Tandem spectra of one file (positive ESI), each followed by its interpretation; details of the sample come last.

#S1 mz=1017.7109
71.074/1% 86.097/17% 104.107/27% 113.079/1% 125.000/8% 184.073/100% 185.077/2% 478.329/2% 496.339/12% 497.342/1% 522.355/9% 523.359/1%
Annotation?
By mass alone: 104.107 C5H14NO+, 86.097 C5H12N+. No formula scored well. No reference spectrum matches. Elutes at 3.9 min.

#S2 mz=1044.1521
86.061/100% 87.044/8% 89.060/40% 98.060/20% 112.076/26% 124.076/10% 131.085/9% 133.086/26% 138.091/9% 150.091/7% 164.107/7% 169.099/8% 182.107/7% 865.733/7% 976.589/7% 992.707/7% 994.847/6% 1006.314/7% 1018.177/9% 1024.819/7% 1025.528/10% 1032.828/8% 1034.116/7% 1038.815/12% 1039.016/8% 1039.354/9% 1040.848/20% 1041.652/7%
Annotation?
By mass alone: 138.091 C8H12NO+, 133.086 C6H13O3+, 124.076 C7H10NO+, 112.076 C6H10NO+, 98.060 C5H8NO+, 89.060 C4H9O2+, 87.044 C4H7O2+, 86.061 C4H8NO+. No formula scored well. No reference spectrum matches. Elutes at 1.7 min.

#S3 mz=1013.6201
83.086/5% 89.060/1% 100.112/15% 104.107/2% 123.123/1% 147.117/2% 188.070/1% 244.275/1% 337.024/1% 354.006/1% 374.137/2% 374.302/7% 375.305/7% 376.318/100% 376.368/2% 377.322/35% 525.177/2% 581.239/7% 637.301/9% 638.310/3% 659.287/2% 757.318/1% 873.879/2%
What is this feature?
By mass alone: 100.112 C6H14N+, 83.086 C6H11+. No formula scored well. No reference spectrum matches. Elutes at 4.2 min.

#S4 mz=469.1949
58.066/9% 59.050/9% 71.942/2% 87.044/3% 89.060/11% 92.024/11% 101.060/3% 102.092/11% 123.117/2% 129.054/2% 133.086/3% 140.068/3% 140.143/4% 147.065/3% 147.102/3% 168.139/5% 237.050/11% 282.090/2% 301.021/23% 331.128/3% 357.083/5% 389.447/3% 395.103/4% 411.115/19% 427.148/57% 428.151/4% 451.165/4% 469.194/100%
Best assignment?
By mass alone: 168.139 C10H18NO+, 140.143 C9H18N+, 102.092 C5H12NO+, 89.060 C4H9O2+. No formula scored well. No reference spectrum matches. Elutes at 1.8 min.

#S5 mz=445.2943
93.070/3% 95.086/5% [C7H11+] 99.045/11% [C5H7O2+] 107.086/5% [C8H11+] 109.102/9% [C8H13+] 119.086/3% 121.101/14% [C9H13+] 127.039/3% 131.086/4% [C10H11+] 133.101/6% [C10H13+] 143.085/4% [C11H11+] 145.101/6% [C11H13+] 147.117/10% [C11H15+] 151.112/3% 157.101/25% [C12H13+] 159.117/17% [C12H15+] 171.117/8% [C13H15+] 173.133/4% [C13H17+] 175.111/8% [C12H15O+] 183.117/3% 197.132/6% [C15H17+] 211.148/4% 253.195/62% [C19H25+ (loss of C8H16O5)] 254.199/5% 271.205/100% 272.208/7% 427.285/3% 445.295/59% [precursor]
Best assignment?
C27H41O5+; most likely C27H40O5 as [M+H]+. No structure assigned. Elutes at 3.2 min.

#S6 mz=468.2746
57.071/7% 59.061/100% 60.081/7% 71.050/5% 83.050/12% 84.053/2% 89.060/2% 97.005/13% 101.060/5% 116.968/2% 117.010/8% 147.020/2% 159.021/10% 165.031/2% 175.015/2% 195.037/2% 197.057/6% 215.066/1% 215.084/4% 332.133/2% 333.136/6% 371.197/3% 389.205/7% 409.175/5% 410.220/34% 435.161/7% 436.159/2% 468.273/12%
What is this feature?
By mass alone: 83.050 C5H7O+, 71.050 C4H7O+, 60.081 C3H10N+. No formula scored well. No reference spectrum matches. Elutes at 2.3 min.

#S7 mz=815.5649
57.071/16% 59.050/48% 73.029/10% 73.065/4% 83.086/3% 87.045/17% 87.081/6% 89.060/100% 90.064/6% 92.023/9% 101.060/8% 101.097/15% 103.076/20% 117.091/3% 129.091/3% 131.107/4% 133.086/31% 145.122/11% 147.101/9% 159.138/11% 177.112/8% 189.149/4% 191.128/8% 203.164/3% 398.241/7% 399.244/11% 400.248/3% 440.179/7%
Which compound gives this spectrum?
By mass alone: 133.086 C6H13O3+, 103.076 C5H11O2+, 101.097 C6H13O+, 101.060 C5H9O2+, 89.060 C4H9O2+, 87.081 C5H11O+, 87.045 C4H7O2+, 73.029 C3H5O2+. No formula scored well. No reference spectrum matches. Elutes at 2.1 min.

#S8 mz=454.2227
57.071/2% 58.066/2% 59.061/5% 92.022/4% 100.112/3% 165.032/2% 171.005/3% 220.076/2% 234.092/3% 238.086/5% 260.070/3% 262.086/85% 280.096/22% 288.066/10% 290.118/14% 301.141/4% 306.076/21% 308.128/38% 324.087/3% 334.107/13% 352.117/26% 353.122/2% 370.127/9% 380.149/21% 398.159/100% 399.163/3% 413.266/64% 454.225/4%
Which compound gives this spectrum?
Tentative composition C26H32NO6+. Elutes at 2.6 min.

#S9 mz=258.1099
60.082/3% 86.097/8% [C5H12N+ (loss of C3H9O6P)] 104.107/93% [C5H14NO+ (loss of C3H7O5P)] 106.066/3% 125.000/12% [C2H6O4P+ (loss of C6H15NO2)] 184.074/7% [C5H15NO4P+ (loss of C3H6O2)] 217.018/100% 218.022/1% 258.109/20% [precursor]
Identity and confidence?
Composition C8H21NO6P+; not identified further. Elutes at 4.3 min.

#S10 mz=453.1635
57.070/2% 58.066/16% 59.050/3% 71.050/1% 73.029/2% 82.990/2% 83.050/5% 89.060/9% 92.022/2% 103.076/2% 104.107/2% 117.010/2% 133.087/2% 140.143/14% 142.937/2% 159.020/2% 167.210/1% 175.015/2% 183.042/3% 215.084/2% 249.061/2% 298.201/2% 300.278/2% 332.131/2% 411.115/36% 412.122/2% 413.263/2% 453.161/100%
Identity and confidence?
By mass alone: 140.143 C9H18N+, 133.087 C6H13O3+, 104.107 C5H14NO+, 89.060 C4H9O2+, 83.050 C5H7O+, 73.029 C3H5O2+, 57.070 C4H9+. No formula scored well. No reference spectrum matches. Elutes at 1.8 min.

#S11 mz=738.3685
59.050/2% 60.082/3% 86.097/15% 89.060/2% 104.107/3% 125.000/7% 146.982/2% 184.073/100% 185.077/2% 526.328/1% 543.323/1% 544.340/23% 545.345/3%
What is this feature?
By mass alone: 86.097 C5H12N+. No formula scored well. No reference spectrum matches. Elutes at 3.0 min.

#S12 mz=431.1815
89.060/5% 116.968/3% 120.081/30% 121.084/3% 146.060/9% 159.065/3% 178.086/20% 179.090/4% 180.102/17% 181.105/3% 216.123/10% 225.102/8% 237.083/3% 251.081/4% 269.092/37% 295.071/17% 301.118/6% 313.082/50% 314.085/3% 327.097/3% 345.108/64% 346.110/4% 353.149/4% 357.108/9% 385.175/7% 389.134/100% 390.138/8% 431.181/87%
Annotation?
Tentative composition C22H27N2O7+. Elutes at 1.9 min.

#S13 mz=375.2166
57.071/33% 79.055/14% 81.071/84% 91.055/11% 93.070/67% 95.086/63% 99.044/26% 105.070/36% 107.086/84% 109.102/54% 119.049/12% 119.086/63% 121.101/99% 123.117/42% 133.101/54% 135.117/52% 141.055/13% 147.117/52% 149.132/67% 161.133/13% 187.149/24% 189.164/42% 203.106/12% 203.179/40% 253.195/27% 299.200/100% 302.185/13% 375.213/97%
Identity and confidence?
By mass alone: 161.133 C12H17+, 149.132 C11H17+, 147.117 C11H15+, 141.055 C7H9O3+, 135.117 C10H15+, 133.101 C10H13+, 123.117 C9H15+, 121.101 C9H13+, 119.086 C9H11+, 109.102 C8H13+, 107.086 C8H11+, 105.070 C8H9+, 99.044 C5H7O2+, 95.086 C7H11+, 93.070 C7H9+, 91.055 C7H7+, 81.071 C6H9+, 79.055 C6H7+, 57.071 C4H9+. No formula scored well. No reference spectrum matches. Elutes at 2.4 min.

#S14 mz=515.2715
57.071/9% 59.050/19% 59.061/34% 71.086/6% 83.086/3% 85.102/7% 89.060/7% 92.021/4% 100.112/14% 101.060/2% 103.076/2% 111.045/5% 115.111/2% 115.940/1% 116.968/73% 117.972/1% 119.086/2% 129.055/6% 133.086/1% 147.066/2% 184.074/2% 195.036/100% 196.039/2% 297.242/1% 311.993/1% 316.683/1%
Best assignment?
By mass alone: 129.055 C6H9O3+, 111.045 C6H7O2+, 100.112 C6H14N+, 89.060 C4H9O2+, 85.102 C6H13+, 71.086 C5H11+. No formula scored well. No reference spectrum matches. Elutes at 2.5 min.

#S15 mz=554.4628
57.071/46% [C4H9+] 59.061/7% 60.082/5% 67.055/5% [C5H7+] 69.070/7% [C5H9+] 71.086/51% [C5H11+] 73.029/18% [C3H5O2+] 73.065/6% [C4H9O+] 81.071/18% [C6H9+] 85.102/32% [C6H13+] 89.060/100% 92.021/30% 95.086/8% [C7H11+] 97.102/5% [C7H13+] 109.101/8% [C8H13+] 133.086/7% 152.866/5% 167.881/6% 177.113/6% 184.073/6% 219.109/5% 257.247/26% 301.273/6% 537.435/10% 550.116/5%
What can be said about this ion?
[M+NH4]+ of C29H60O8; a weak lead is CCCCCCCCCCCCCCCOCCOCCOCCOCCOCCOCCOCCO or something close to it. Likely class: Organooxygen compounds. Elutes at 4.8 min.
Structure candidates for C29H60O8 [M+NH4]+, most likely first: 0.38 CCCCCCCCCCCCCCCOCCOCCOCCOCCOCCOCCOCCO; 0.62 not listed

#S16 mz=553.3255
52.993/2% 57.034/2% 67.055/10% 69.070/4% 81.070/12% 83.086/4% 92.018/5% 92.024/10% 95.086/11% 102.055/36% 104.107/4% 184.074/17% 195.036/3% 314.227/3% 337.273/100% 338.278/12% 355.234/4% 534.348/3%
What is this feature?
By mass alone: 102.055 C4H8NO2+, 95.086 C7H11+, 81.070 C6H9+. No formula scored well. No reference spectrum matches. Elutes at 2.9 min.

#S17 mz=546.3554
60.082/6% [C3H10N+] 71.073/2% 86.097/26% [C5H12N+] 104.107/54% [C5H14NO+] 105.110/2% 116.968/8% 125.000/11% [C2H6O4P+] 146.982/4% 184.073/100% [C5H15NO4P+] 185.076/2% 195.036/13% 340.293/1% 486.266/2% 528.344/4% 546.355/39% [precursor]
Which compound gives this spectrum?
Likely the lipid LPC 20:3 (C28H52NO7P, [M+H]+). Elutes at 3.7 min.

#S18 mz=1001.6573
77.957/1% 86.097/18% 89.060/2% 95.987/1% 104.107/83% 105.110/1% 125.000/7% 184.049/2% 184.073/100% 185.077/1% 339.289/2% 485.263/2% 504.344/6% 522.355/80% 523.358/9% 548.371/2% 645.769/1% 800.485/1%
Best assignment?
By mass alone: 104.107 C5H14NO+, 86.097 C5H12N+. No formula scored well. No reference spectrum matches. Elutes at 4.1 min.

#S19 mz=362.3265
52.965/3% 56.050/4% [C3H6N+] 67.055/4% [C5H7+] 69.070/3% [C5H9+] 71.086/4% [C5H11+] 79.055/4% [C6H7+] 81.070/5% [C6H9+] 88.076/15% [C4H10NO+] 91.055/4% [C7H7+] 92.020/16% 93.070/7% [C7H9+] 95.086/15% [C7H11+] 105.070/6% [C8H9+] 119.086/4% [C9H11+] 129.055/5% [C6H9O3+] 162.112/4% [C7H16NO3+] 270.279/28% [C17H36NO+ (loss of C3H8O3)] 314.306/8% [C19H40NO2+ (loss of CH4O2)] 362.326/100% [precursor]
What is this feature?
Tentative composition C20H44NO4+. Elutes at 3.0 min.

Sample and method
Organism or sample type: Homo sapiens
MS platform: Q-Exactive MS
Study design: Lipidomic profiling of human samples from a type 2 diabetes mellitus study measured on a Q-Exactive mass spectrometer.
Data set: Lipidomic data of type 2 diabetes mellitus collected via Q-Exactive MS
Keywords: metabolomics
